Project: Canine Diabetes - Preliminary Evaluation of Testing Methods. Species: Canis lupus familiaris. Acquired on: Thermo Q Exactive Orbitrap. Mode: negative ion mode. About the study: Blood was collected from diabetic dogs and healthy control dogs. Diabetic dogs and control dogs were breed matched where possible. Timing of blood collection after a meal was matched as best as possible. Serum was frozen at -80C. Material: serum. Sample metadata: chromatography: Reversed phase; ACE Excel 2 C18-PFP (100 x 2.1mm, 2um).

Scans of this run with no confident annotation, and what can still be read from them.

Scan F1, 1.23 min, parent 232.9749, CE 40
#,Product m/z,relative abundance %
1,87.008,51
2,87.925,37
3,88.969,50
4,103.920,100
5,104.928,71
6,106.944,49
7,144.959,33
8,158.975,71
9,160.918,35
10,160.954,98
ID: Reads as inorganic or metal-containing ion. (p = 0.80) The spectrum may be mixed.

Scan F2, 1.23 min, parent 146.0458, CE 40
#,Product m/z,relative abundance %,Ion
1,57.034,100,C3H5O-
2,69.034,8,C4H5O-
3,74.962,11,
4,85.029,7,C4H5O2-
5,86.061,9,
6,88.040,12,C3H6NO2-
7,88.988,11,C2HO4-
8,89.024,97,C3H5O3-
9,126.056,89,
10,128.072,26,
ID: Ion C5H8NO4-, likely [M-H]- of C5H9NO4; structure open. (p = 0.72) The spectrum may be mixed.
Structure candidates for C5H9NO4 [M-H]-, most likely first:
4-Hydroxyglutamate semialdehyde, NC(CC(O)C=O)C(=O)O, p=0.13
CC(C(N)=O)C(O)C(=O)O (in silico), p=0.04
4-amino-3-hydroxy-2-methyl-4-oxobutanoic acid, CC(C(=O)O)C(O)C(N)=O (in silico), p=0.03
other, p=0.80

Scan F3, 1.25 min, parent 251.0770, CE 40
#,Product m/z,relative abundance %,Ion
1,89.024,100,C3H5O3-
2,96.960,11,
3,96.986,3,
4,150.815,3,
ID: Ion C9H15O8-, likely [M-H]- of C9H16O8; structure open. (p = 0.82).
Structure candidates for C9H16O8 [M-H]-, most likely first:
CC(OC(C(O)CO)C(O)C(O)C=O)C(=O)O, p=0.08
CC(OC1OC(CO)C(O)C(O)C1O)C(=O)O (in silico), p=0.04
other, p=0.88

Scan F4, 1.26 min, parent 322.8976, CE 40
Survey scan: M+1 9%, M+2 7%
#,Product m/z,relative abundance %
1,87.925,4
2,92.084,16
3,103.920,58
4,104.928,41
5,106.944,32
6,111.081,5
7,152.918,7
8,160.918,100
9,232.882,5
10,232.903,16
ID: Reads as inorganic or metal-containing ion. (p = 0.80)

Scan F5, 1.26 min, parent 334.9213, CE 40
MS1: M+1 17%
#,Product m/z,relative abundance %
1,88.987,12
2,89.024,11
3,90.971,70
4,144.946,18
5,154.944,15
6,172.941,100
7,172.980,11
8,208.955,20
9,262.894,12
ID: Reads as inorganic or metal-containing ion. (p = 0.80)

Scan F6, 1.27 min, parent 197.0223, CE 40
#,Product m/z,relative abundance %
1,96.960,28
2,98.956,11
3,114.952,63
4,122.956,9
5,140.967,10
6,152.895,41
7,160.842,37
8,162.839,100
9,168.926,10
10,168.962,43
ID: Reads as inorganic or metal-containing ion. (p = 0.80) The spectrum may be mixed.

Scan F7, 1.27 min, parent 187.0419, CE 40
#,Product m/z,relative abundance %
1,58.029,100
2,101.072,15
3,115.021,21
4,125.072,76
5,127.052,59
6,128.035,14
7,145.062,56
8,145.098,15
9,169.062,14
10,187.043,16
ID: No confident match or formula. The spectrum may be mixed.

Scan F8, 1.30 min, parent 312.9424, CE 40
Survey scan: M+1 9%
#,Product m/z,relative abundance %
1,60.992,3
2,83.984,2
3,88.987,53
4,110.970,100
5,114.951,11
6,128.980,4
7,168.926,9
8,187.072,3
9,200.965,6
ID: Reads as inorganic or metal-containing ion. (p = 0.80)

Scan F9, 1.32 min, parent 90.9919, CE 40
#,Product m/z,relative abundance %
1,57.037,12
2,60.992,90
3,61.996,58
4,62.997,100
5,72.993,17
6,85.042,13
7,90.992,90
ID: Mass differences fit CO to 62.997. The spectrum may be mixed.

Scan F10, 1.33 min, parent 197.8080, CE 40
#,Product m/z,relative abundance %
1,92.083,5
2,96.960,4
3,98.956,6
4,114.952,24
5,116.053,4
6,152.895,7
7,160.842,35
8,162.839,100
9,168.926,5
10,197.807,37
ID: Reads as inorganic or metal-containing ion. (p = 0.80)

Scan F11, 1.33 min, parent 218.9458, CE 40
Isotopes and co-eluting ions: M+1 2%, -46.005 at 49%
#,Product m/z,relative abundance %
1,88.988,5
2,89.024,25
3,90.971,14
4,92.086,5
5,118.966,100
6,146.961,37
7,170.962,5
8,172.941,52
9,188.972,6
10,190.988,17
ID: Reads as inorganic or metal-containing ion. (p = 0.80)

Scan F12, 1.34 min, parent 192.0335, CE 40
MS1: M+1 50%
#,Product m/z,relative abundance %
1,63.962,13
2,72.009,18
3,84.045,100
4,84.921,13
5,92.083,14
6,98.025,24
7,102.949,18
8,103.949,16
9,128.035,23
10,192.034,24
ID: Unknown.

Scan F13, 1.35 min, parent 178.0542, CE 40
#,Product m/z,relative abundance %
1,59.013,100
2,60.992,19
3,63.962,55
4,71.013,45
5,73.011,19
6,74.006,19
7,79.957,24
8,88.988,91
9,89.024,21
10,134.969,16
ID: No annotation.

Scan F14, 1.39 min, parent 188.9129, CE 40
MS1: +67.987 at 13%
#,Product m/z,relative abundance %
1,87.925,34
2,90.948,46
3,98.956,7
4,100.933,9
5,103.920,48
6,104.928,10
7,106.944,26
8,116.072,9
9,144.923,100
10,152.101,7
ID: Reads as inorganic or metal-containing ion. (p = 0.80)

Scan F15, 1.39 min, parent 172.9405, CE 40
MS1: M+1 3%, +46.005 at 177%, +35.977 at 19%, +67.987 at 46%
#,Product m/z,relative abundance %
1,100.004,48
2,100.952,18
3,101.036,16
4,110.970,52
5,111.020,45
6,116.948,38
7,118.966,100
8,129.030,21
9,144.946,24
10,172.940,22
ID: Reads as inorganic or metal-containing ion. A better scan would help confirm this. (p = 0.78)
